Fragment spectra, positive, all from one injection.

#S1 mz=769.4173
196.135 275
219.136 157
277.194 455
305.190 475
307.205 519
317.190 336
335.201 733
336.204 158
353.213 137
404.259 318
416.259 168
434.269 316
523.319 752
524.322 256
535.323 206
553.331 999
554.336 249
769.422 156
No confident formula. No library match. RT = 168 s

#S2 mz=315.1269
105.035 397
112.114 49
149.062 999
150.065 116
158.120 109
Likely Diethylene glycol dibenzoate, O=C(OCCOCCOC(=O)c1ccccc1)c1ccccc1 or a close isomer (C18H18O5, [M+H]+). RT = 168 s.
Peak formulas, by exact mass: 105.035 = C7H5O+; 149.062 = C9H9O2+
Ranked candidates for C18H18O5 [M+H]+: Diethylene glycol dibenzoate, O=C(OCCOCCOC(=O)c1ccccc1)c1ccccc1 0.48; not listed 0.52

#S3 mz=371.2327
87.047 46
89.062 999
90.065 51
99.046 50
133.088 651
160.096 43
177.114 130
Likely Octaethylene glycol, OCCOCCOCCOCCOCCOCCOCCOCCO (C16H34O9, [M+H]+). RT = 170 s.
Peak formulas, by exact mass: 89.062 = C4H9O2+; 99.046 = C5H7O2+; 133.088 = C6H13O3+; 177.114 = C8H17O4+
Ranked candidates for C16H34O9 [M+H]+: Octaethylene glycol, OCCOCCOCCOCCOCCOCCOCCOCCO 0.90; not listed 0.10

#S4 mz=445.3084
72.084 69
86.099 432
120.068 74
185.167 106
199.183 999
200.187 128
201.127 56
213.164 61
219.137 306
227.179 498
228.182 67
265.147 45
Ion C21H41N4O6+, likely [M+H]+ of C21H40N4O6; structure open. This scan alone may not settle the call. RT = 173 s.
Peak formulas, by exact mass: 86.099 = C5H12N+; 185.167 = C10H21N2O+; 199.183 = C11H23N2O+; 201.127 = C14H17O+; 213.164 = C16H21+

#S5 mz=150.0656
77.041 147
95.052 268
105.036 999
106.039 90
Best ion formula, uncertain: C7H8N3O+. This scan alone may not settle the call. Some main peaks are unassigned, so the spectrum may be mixed. RT = 178 s

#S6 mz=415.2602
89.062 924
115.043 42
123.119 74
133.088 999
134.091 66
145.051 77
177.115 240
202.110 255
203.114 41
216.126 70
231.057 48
Likely Nonaethylene glycol, OCCOCCOCCOCCOCCOCCOCCOCCOCCO (C18H38O10, [M+H]+). RT = 179 s.
Peak formulas, by exact mass: 89.062 = C4H9O2+; 123.119 = C9H15+; 133.088 = C6H13O3+; 145.051 = C6H9O4+; 177.115 = C8H17O4+
Ranked candidates for C18H38O10 [M+H]+: Nonaethylene glycol, OCCOCCOCCOCCOCCOCCOCCOCCOCCO 0.82; not listed 0.18

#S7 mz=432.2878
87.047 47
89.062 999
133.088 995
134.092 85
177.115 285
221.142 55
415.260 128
Best ion formula, uncertain: C24H38N3O4+. This scan alone may not settle the call. RT = 180 s.
Peak formulas, by exact mass: 415.260 = C24H35N2O4+ (loss of NH3)

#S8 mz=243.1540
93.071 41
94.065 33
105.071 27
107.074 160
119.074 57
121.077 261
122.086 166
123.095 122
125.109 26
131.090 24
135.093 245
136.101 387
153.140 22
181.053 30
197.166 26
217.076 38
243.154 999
Tentative formulas, best first: C12H23N2OS+ 0.54. If right, neutral C12H22N2OS, [M+H]+. Assuming C12H23N2OS+: fragment formulas: 197.166 C11H21N2O+, 153.140 C9H17N2+, 135.093 C8H11N2+, 131.090 C7H15S+, 125.109 C7H13N2+, 121.077 C7H9N2+, 105.071 C8H9+, 94.065 C6H8N+, 93.071 C7H9+. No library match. RT = 183 s

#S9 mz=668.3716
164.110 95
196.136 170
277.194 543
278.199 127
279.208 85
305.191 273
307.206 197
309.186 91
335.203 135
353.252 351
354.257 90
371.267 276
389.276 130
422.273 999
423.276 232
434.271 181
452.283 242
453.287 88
Tentative formulas, best first: C40H50N3O6+ 0.13. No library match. RT = 184 s

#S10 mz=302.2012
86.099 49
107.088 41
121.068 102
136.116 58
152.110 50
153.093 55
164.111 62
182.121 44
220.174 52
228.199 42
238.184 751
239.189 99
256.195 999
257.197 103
Neutral losses: CH2O2 to 256.195, CH2O2 + H2O to 238.184. No confident formula. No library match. RT = 185 s

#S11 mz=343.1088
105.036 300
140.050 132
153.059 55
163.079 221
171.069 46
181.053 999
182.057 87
Tentative formulas, best first: C18H16FN2O4+ 0.73. If right, neutral C18H15FN2O4, [M+H]+. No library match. RT = 198 s

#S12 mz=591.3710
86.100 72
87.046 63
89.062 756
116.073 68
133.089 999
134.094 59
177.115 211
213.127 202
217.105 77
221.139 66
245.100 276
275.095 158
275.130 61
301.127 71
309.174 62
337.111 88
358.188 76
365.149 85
Small ions: 116.073 C5H10NO2+, 89.062 C4H9O2+, 87.046 C4H7O2+. No confident formula. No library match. RT = 204 s

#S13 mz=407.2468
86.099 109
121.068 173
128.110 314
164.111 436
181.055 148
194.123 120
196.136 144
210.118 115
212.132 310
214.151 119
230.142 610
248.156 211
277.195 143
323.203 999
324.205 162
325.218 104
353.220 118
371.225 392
Neutral losses: 2 H2O to 371.225. Small ions: 86.099 C5H12N+. No confident formula. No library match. RT = 205 s

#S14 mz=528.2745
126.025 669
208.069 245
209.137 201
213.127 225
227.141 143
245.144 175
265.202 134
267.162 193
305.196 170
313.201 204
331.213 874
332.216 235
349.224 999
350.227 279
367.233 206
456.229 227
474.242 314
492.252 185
Neutral losses: 2 H2O to 492.252, 3 H2O to 474.242. No confident formula. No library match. RT = 206 s

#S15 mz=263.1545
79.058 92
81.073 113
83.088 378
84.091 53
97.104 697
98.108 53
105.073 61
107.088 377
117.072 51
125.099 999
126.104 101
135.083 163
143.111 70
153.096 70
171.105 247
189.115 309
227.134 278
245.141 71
Neutral losses: 2 H2O to 227.134. Small ions: 107.088 C8H11+. No confident formula. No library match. RT = 206 s

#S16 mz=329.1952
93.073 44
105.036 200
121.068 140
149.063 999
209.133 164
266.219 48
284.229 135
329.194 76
Best ion formula, uncertain: C17H29O6+. This ion alone may not settle the call. Some main peaks are unassigned, so the spectrum may be mixed. RT = 210 s

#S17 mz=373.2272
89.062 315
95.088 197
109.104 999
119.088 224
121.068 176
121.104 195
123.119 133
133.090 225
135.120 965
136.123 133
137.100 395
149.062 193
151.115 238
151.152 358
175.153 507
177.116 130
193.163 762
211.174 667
Best ion formula, uncertain: C19H33O7+. This scan alone may not settle the call. Some main peaks are unassigned, so the spectrum may be mixed. RT = 215 s

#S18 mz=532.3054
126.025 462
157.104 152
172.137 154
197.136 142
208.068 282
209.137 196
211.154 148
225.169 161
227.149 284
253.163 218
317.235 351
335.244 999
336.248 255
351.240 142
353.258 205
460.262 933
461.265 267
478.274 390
Neutral losses: 3 H2O to 478.274. No confident formula. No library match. RT = 216 s

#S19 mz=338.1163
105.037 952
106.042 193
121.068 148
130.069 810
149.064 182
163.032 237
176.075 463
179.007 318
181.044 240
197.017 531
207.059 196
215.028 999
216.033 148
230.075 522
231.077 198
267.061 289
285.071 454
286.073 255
Tentative formulas, best first: C15H20N3O4S+ 0.39. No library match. RT = 222 s

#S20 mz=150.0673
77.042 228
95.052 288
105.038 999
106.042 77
Ion C7H8N3O+, likely [M+H]+ of C7H7N3O; structure open. Some main peaks are unassigned, so the spectrum may be mixed. RT = 224 s

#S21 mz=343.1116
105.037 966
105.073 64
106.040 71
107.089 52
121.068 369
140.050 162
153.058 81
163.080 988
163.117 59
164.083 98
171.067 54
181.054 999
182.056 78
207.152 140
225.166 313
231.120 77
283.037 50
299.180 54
Tentative formulas, best first: C18H19N2O3S+ 0.54. If right, neutral C18H18N2O3S, [M+H]+. Assuming C18H19N2O3S+: fragments: 231.120 C15H19S+, 140.050 C10H6N+, 105.037 C4H9OS+. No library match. RT = 225 s

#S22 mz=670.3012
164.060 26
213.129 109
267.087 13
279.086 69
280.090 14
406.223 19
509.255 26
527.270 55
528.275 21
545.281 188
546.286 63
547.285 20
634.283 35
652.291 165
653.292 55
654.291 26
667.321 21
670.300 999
Neutral losses: H2O to 652.291, 2 H2O to 634.283. Tentative formulas, best first: C32H49NO12P+ 0.82. If right, neutral C32H48NO12P, [M+H]+. Assuming C32H49NO12P+: peaks explained: 652.291 C32H47NO11P+, 267.087 C13H15O6+, 213.129 C15H17O+. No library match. RT = 226 s

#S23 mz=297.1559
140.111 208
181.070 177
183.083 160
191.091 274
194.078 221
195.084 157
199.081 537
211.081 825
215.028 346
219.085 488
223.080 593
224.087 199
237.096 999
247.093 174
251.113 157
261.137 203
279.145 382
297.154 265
Likely metal adduct ion. RT = 226 s

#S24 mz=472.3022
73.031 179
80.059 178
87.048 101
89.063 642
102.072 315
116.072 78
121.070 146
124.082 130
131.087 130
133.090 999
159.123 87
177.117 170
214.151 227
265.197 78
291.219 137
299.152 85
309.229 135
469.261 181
Small ions: 116.072 C5H10NO2+. No confident formula. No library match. RT = 232 s

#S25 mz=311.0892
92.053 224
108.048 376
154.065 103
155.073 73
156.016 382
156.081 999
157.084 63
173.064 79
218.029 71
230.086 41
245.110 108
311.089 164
Tentative formulas, best first: C14H19N2O2S2+ 0.25. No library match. RT = 233 s

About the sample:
Species: Homo sapiens
Acquired on: maXis
Preparation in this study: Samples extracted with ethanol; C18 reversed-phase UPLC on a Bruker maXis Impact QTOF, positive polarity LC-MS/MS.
Method: C18 RP-UPLC maXis Impact positive mode
Clinical group: healthy late preterm infant
Material: feces
Accession: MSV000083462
